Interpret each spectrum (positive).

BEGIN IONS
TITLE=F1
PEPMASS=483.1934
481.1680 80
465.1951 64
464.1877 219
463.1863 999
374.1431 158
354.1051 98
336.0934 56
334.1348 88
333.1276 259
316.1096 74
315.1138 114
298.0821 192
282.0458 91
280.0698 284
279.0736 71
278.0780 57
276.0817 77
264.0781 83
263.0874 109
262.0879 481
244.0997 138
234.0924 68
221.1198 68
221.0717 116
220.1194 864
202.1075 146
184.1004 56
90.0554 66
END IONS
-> Mass differences fit HF to 463.1863. By mass alone: 90.0554 C3H8NO2+. Formula: undetermined. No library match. Observed at 44 s.

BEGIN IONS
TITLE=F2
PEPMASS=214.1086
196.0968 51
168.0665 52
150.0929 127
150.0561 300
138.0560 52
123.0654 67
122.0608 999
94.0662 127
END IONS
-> Tentative composition C10H16NO4+. This spectrum alone may not be enough to confirm it. Estimated probability 0.83. Observed at 197 s.
Annotated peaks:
  m/z 168.0665 C8H10NO3+ (loss of C2H6O)
  m/z 150.0929 C9H12NO+ (loss of CH2O2 + H2O)
  m/z 150.0561 C8H8NO2+ (loss of C2H8O2)
  m/z 138.0560 C7H8NO2+ (loss of C3H8O2)
  m/z 122.0608 C7H8NO+ (loss of C3H8O3)
  m/z 94.0662 C6H8N+

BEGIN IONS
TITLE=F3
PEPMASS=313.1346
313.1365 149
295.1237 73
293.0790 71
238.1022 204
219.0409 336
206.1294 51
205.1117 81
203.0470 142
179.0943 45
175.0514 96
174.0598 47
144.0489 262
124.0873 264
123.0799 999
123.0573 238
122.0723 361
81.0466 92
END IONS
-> Mass differences fit C2H5NO2 to 238.1022. By mass alone: 124.0873 C6H10N3+, 122.0723 C6H8N3+. Formula: undetermined. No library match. Observed at 26 s.

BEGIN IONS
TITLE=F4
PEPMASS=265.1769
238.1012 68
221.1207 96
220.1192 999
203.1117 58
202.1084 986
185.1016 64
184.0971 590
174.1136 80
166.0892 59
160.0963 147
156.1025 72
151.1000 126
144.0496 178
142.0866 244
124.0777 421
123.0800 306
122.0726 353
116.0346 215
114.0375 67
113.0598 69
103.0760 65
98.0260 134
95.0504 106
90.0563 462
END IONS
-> Ion C11H25N2O5+, likely [M+NH4]+ of C11H21NO5; structure open. Class: Carboxylic acids and derivatives. Estimated probability 0.81. Observed at 40 s.
Chance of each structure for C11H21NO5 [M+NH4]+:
  CCOC(=O)CCNC(=O)C(O)C(C)(C)CO 17%
  CCOCC(C)(C)C(O)C(=O)NCCC(=O)O 4%
  other 79%
Annotated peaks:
  m/z 220.1192 C9H18NO5+ (loss of C2H7N)
  m/z 202.1084 C9H16NO4+ (loss of C2H9NO)
  m/z 174.1136 C8H16NO3+ (loss of C3H9NO2)
  m/z 156.1025 C8H14NO2+
  m/z 151.1000 C9H13NO+•
  m/z 142.0866 C7H12NO2+
  m/z 124.0777 C7H10NO+
  m/z 116.0346 C4H6NO3+
  m/z 103.0760 C5H11O2+
  m/z 95.0504 C6H7O+
  m/z 90.0563 C3H8NO2+

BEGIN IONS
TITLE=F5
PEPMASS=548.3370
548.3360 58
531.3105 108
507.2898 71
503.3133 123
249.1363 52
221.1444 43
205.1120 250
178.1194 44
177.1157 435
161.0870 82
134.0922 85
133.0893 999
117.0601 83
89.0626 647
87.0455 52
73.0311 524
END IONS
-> Mass differences fit NH3 to 531.3105. By mass alone: 87.0455 C4H7O2+. Formula: undetermined. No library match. Observed at 242 s.

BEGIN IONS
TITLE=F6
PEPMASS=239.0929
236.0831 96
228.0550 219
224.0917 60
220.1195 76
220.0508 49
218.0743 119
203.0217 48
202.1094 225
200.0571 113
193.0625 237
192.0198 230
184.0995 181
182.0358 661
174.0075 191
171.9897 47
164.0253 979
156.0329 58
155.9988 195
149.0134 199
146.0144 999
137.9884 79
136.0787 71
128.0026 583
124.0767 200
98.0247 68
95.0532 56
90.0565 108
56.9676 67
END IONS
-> Probably not a sample metabolite as such: calcium adduct ion, CaC6H19N2O5+. Estimated probability 0.64. Observed at 45 s.

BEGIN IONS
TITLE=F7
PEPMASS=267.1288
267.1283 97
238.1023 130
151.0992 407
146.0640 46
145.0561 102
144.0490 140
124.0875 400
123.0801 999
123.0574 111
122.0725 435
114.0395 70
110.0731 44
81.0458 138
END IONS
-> Tentative composition C12H19N4OS+. Estimated probability 0.83. Observed at 30 s.
Annotated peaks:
  m/z 267.1283 C12H19N4OS+ (precursor)
  m/z 238.1023 C11H16N3OS+ (loss of CH3N)
  m/z 151.0992 C7H11N4+
  m/z 146.0640 C6H12NOS+
  m/z 145.0561 C4H9N4S+
  m/z 144.0490 C6H10NOS+
  m/z 124.0875 C6H10N3+
  m/z 123.0801 C6H9N3+•
  m/z 123.0574 C6H7N2O+
  m/z 122.0725 C6H8N3+
  m/z 110.0731 C5H8N3+
  m/z 81.0458 C4H5N2+

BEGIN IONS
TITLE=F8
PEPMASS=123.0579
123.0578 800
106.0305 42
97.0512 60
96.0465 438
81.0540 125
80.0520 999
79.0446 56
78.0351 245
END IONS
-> Mass differences fit HCN to 96.0465, HNCO to 80.0520. By mass alone: 78.0351 C5H4N+. Formula: undetermined. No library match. Observed at 237 s.

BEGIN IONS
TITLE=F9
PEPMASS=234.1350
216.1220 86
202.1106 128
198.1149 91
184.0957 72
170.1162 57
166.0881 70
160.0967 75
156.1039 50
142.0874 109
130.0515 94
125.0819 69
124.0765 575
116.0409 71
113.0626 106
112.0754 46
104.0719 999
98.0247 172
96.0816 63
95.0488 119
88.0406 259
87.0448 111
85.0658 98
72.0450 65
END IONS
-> [M+H]+ of C10H19NO5; best candidate, uncertain: Methyl pantothenate, COC(=O)CCNC(=O)C(O)C(C)(C)CO. Class: Carboxylic acids and derivatives. Estimated probability 0.61. Observed at 107 s.
Chance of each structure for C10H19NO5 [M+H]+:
  Methyl pantothenate, COC(=O)CCNC(=O)C(O)C(C)(C)CO 61%
  other 39%
Annotated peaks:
  m/z 198.1149 C10H16NO3+ (loss of 2 H2O)
  m/z 166.0881 C9H12NO2+ (loss of CH8O3)
  m/z 156.1039 C8H14NO2+ (loss of C2H6O3)
  m/z 142.0874 C7H12NO2+ (loss of C3H8O3)
  m/z 130.0515 C5H8NO3+
  m/z 124.0765 C7H10NO+
  m/z 104.0719 C4H10NO2+
  m/z 98.0247 C4H4NO2+
  m/z 96.0816 C6H10N+
  m/z 88.0406 C3H6NO2+
  m/z 87.0448 C4H7O2+
  m/z 85.0658 C5H9O+
  m/z 72.0450 C3H6NO+

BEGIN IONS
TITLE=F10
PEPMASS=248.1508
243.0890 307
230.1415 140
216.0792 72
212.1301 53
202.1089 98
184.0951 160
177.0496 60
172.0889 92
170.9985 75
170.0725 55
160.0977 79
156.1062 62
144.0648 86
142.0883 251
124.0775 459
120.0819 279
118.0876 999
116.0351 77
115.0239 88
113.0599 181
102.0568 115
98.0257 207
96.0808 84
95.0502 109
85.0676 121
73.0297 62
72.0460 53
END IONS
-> [M+H]+ of C11H21NO5; best candidate, uncertain: CCOC(=O)CCNC(=O)C(O)C(C)(C)CO. Class: Carboxylic acids and derivatives. This scan alone may not settle the call. Estimated probability 0.70. Observed at 203 s.
Chance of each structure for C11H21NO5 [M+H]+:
  CCOC(=O)CCNC(=O)C(O)C(C)(C)CO 70%
  other 30%
Annotated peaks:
  m/z 230.1415 C11H20NO4+ (loss of H2O)
  m/z 212.1301 C11H18NO3+ (loss of 2 H2O)
  m/z 202.1089 C9H16NO4+ (loss of C2H6O)
  m/z 160.0977 C7H14NO3+ (loss of C4H8O2)
  m/z 142.0883 C7H12NO2+
  m/z 124.0775 C7H10NO+
  m/z 120.0819 C8H10N+
  m/z 118.0876 C5H12NO2+
  m/z 116.0351 C4H6NO3+
  m/z 113.0599 C6H9O2+
  m/z 102.0568 C4H8NO2+
  m/z 96.0808 C6H10N+
  m/z 95.0502 C6H7O+
  m/z 73.0297 C3H5O2+
  m/z 72.0460 C3H6NO+

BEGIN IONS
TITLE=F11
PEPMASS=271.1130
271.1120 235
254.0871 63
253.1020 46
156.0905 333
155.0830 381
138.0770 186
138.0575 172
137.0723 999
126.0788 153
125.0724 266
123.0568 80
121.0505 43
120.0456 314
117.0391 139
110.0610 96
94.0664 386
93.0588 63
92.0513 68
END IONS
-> Candidate ion formulas, none certain: C12H19N2O3S+ (score 0.80, explains 72%). If right, neutral C12H18N2O3S, [M+H]+. If C12H19N2O3S+: fragment formulas: 254.0871 C12H16NO3S+, 253.1020 C12H17N2O2S+, 155.0830 C7H11N2O2+, 137.0723 C7H9N2O+, 125.0724 C6H9N2O+, 123.0568 C6H7N2O+, 120.0456 C7H6NO+, 110.0610 C6H8NO+, 94.0664 C6H8N+, 92.0513 C6H6N+. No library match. Observed at 208 s.

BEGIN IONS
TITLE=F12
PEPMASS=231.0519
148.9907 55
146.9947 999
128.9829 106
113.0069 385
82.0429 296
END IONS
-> Candidate ion formulas, none certain: C10H15O2S2+ (score 0.58, explains 64%). If right, neutral C10H14O2S2, [M+H]+. If C10H15O2S2+: fragment formulas: 146.9947 C5H7OS2+, 128.9829 C5H5S2+, 113.0069 C5H5OS+. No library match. Observed at 205 s.

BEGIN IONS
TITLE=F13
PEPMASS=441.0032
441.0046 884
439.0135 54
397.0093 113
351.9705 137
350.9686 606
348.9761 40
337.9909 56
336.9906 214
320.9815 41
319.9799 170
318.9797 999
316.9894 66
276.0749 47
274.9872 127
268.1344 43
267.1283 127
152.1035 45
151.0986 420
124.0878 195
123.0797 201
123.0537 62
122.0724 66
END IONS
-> Reads as inorganic or metal-containing ion. Estimated probability 0.80. Observed at 49 s.

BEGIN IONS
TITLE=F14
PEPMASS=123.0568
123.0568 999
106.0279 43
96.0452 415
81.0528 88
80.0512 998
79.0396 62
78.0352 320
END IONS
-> Tentative composition C6H7N2O+. This spectrum alone may not be enough to confirm it. Estimated probability 0.57. Observed at 207 s.
Chance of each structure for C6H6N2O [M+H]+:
  Nicotinamide, NC(=O)c1cccnc1 51%
  other 49%
Annotated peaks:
  m/z 123.0568 C6H7N2O+ (precursor)
  m/z 96.0452 C5H6NO+ (loss of HCN)
  m/z 80.0512 C5H6N+ (loss of HNCO)
  m/z 78.0352 C5H4N+ (loss of CH3NO)

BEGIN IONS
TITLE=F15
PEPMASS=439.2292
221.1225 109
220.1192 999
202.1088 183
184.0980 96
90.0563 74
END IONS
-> Possibly a dimer of the ion at 220.1192. By mass alone: 90.0563 C3H8NO2+. Candidate ion formulas, none certain: C22H35N2O5S+ (score 0.38, explains 100%). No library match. Observed at 35 s.

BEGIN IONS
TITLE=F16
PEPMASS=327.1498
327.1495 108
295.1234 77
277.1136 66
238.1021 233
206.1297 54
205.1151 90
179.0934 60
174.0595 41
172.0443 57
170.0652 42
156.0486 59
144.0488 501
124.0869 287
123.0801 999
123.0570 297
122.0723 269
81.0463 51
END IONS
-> By mass alone: 122.0723 C6H8N3+, 81.0463 C4H5N2+. Formula: undetermined. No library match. Observed at 25 s.

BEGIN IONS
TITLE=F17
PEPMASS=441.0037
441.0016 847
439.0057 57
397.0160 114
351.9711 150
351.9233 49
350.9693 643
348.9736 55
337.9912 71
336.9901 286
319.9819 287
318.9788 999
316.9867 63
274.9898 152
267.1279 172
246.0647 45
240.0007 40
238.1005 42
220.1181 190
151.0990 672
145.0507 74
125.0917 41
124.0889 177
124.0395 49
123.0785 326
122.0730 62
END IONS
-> Reads as inorganic or metal-containing ion. This scan alone may not settle the call. Estimated probability 0.78. Observed at 48 s.

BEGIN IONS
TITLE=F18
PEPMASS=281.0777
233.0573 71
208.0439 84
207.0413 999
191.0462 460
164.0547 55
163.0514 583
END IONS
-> Candidate ion formulas, none certain: C12H13N2O6+ (score 0.70, explains 73%). If right, neutral C12H12N2O6, [M+H]+. If C12H13N2O6+: fragment formulas: 233.0573 C11H9N2O4+, 207.0413 C9H7N2O4+, 191.0462 C9H7N2O3+, 163.0514 C8H7N2O2+. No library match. Observed at 22 s.

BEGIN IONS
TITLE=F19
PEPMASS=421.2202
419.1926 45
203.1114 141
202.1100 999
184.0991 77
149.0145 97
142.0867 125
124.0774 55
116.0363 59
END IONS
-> Tentatively CC(C)(CO)C(O)C(=O)NCCC(=O)OCC(C)(C)C(O)C(=O)NCCC(=O)O or a related isomer (C18H32N2O9, [M+H]+). Class: Carboxylic acids and derivatives. Estimated probability 0.51. Observed at 211 s.
Chance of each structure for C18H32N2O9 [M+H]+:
  CC(C)(CO)C(O)C(=O)NCCC(=O)OCC(C)(C)C(O)C(=O)NCCC(=O)O 28%
  CC(C)(CO)C(O)C(=O)NCCC(=O)OC(=O)CCNC(=O)C(O)C(C)(C)CO 26%
  other 46%
Annotated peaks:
  m/z 202.1100 C9H16NO4+
  m/z 184.0991 C9H14NO3+
  m/z 142.0867 C7H12NO2+
  m/z 124.0774 C7H10NO+
  m/z 116.0363 C4H6NO3+

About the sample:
Source given for the study: food metagenome
Acquired on: maXis
Preparation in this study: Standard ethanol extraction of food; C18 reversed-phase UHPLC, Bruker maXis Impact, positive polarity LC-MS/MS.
Study design: Untargeted LC-MS/MS metabolomics of a plate of diverse complex food samples from the Global FoodOmics project. Each run is a different food item extracted with ethanol; no treatment comparison is designed.
Sample metadata: method: C18 RP-UHPLC, positive polarity, maXis Impact; material: food; extract: ethanol
Project: GFOP - Food - Plate9 complex
Tags: Global FoodOmics, GFOP, food, complex, metabolome, microbiome
MassIVE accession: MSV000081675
